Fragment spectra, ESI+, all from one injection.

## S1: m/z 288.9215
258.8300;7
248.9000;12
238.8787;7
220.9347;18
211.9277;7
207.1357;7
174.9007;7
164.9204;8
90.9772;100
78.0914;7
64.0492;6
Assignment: Reads as inorganic or metal-containing ion. Eluted at 127 s.

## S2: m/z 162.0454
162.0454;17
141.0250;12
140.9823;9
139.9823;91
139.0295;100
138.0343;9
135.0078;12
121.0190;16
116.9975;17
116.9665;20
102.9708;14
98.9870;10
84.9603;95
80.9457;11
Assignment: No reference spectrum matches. No confident formula. Eluted at 141 s.

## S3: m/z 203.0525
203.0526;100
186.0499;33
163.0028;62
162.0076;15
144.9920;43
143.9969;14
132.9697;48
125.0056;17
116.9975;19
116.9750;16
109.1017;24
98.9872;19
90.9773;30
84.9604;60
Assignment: The ion is C12H11OS+. Some main peaks are unassigned, so the spectrum may be mixed. Eluted at 225 s.

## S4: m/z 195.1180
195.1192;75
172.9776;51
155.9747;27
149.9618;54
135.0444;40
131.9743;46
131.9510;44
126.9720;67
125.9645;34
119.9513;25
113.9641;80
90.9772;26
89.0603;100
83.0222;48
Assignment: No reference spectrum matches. No confident formula. By mass alone: 89.0603 C4H9O2+. Eluted at 239 s.

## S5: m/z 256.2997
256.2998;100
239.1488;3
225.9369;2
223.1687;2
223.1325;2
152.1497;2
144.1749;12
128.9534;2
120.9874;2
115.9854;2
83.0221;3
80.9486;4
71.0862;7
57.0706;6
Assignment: The ion is C17H38N+. Eluted at 270 s.

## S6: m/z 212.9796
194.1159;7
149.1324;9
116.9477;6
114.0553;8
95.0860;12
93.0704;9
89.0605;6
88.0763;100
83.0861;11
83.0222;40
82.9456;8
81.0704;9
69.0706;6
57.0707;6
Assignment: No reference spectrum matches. No confident formula. Eluted at 297 s.

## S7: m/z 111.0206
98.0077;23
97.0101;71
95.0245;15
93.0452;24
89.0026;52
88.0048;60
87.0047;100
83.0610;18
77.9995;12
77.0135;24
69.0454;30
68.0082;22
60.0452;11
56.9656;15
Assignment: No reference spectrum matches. No confident formula. By mass alone: 95.0245 C4H3N2O+. Eluted at 307 s.

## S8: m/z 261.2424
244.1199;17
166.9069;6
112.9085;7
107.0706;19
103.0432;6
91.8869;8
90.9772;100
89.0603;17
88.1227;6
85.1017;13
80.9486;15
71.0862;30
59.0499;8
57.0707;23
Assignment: Tentative composition C15H33O3+. Some main peaks are unassigned, so the spectrum may be mixed. Eluted at 347 s.

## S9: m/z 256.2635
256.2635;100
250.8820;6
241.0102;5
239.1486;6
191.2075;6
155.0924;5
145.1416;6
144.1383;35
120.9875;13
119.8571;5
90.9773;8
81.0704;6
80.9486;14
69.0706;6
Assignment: Ion C16H34NO+, likely [M+H]+ of C16H33NO; structure open. Eluted at 350 s.

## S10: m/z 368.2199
227.1290;11 = C12H19O4+ (loss of C6H16KN)
220.9344;7
210.0894;35 = C9H17KNO2+ (loss of C9H18O2)
196.0743;10 = C8H15KNO2+ (loss of C10H20O2)
181.0866;22 = C10H13O3+ (loss of C8H22KNO)
166.7968;7
166.0634;16 = C7H13KNO+
132.0134;6
107.9675;8
96.9929;100 = C4HO3+
96.9224;11
90.9773;25
80.9486;10
62.0618;7
Assignment: Tentative composition C18H35KNO4+. This ion alone may not settle the call. Eluted at 357 s.

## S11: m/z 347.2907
173.1173;41 = C9H17O3+ (loss of C9H22N2O)
172.1333;17 = C9H18NO2+ (loss of C9H21NO2)
155.1066;31 = C9H15O2+ (loss of C9H24N2O2)
125.0963;28 = C8H13O+
109.1015;100 = C8H13+
107.0858;23 = C8H11+
97.1017;54 = C7H13+
93.0704;14 = C7H9+
90.9772;32
83.0862;22 = C6H11+
81.0705;22 = C6H9+
79.0548;25 = C6H7+
67.0549;57 = C5H7+
55.0550;39 = C4H7+
Assignment: Tentative composition C18H39N2O4+. Eluted at 361 s.

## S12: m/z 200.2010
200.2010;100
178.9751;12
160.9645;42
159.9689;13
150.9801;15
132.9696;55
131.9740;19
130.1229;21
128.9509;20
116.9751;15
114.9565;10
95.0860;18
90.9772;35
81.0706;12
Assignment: Tentative composition C12H26NO+. Some main peaks are unassigned, so the spectrum may be mixed. Eluted at 403 s.

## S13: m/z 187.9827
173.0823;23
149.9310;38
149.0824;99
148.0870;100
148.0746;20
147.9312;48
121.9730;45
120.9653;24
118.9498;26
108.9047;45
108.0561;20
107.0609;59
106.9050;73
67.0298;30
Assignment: Reads as inorganic or metal-containing ion. Eluted at 443 s.

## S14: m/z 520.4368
516.0735;7
462.8545;7
450.1909;7
322.2601;7
233.1174;9 = C14H17O3+
195.0650;14 = C10H11O4+
178.0583;8
177.0546;100 = C10H9O3+
149.0595;12 = C9H9O2+
143.0260;8
100.9445;6
91.8888;9
85.1019;8 = C6H13+
57.0707;14 = C4H9+
Assignment: Ion C32H58NO4+, likely [M+NH4]+ of C32H54O4; structure open. This scan alone may not settle the call. Eluted at 460 s.

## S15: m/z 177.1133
177.1141;94 = precursor
161.0821;37 = C8H9N4+ (loss of CH4)
138.1028;25 = C7H12N3+ (loss of C2HN)
137.0823;100 = C6H9N4+ (loss of C3H4)
136.0870;78 = C7H10N3+ (loss of C2H3N)
136.0822;24
135.0791;80 = C7H9N3+•
134.0713;32 = C7H8N3+ (loss of C2H5N)
119.0495;57
110.0716;28 = C5H8N3+ (loss of C4H5N)
109.0764;22 = C6H9N2+ (loss of C3H4N2)
97.0764;29 = C5H9N2+ (loss of C4H4N2)
95.0609;43 = C5H7N2+ (loss of C4H6N2)
58.0659;27 = C3H8N+ (loss of C6H5N3)
Assignment: Tentative composition C9H13N4+. Eluted at 492 s.

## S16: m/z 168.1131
168.1135;57 = precursor
128.1433;45
126.1028;78 = C6H12N3+ (loss of C2H2O)
125.0904;69
125.0824;64
125.0713;36 = C6H9N2O+ (loss of C2H5N)
124.0871;58 = C6H10N3+ (loss of C2H4O)
111.0919;35 = C6H11N2+ (loss of C2H3NO)
109.1016;34
109.0764;100 = C6H9N2+ (loss of C2H5NO)
85.0766;47 = C4H9N2+ (loss of C4H5NO)
69.0454;47 = C3H5N2+ (loss of C5H9NO)
60.0452;29 = C2H6NO+ (loss of C6H8N2)
59.0612;86 = C2H7N2+ (loss of C6H7NO)
Assignment: Ion C8H14N3O+, likely [M+H]+ of C8H13N3O; structure open. Eluted at 492 s.

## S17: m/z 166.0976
166.0976;43 = precursor
149.0710;3
148.0869;10 = C8H10N3+ (loss of H2O)
125.9724;4
125.0904;8
125.0825;4
125.0712;15 = C6H9N2O+ (loss of C2H3N)
124.0872;100 = C6H10N3+ (loss of C2H2O)
116.9721;3
115.9644;4
107.0608;6 = C6H7N2+ (loss of C2H5NO)
84.9603;9
83.0609;9 = C4H7N2+ (loss of C4H5NO)
59.0612;7 = C2H7N2+ (loss of C6H5NO)
Assignment: Ion C8H12N3O+, likely [M+H]+ of C8H11N3O; structure open. Eluted at 496 s.
Candidates for C8H11N3O [M+H]+, with the chance of each: N-(2,5-dimethylpyrimidin-4-yl)acetamide, CC(=O)Nc1nc(C)ncc1C (in silico), p=0.09; CC(=O)Nc1cnc(C)nc1C (in silico), p=0.04; CC(=O)Nc1nc(C)cnc1C (in silico), p=0.04; none of these, p=0.83

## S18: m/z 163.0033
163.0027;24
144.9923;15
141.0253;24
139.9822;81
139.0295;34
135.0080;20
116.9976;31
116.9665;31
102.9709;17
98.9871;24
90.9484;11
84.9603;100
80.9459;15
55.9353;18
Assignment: Reads as inorganic or metal-containing ion. Eluted at 562 s.

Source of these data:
Acquired on: Q Exactive
Study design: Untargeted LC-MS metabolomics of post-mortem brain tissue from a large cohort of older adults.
Run type: blank
Data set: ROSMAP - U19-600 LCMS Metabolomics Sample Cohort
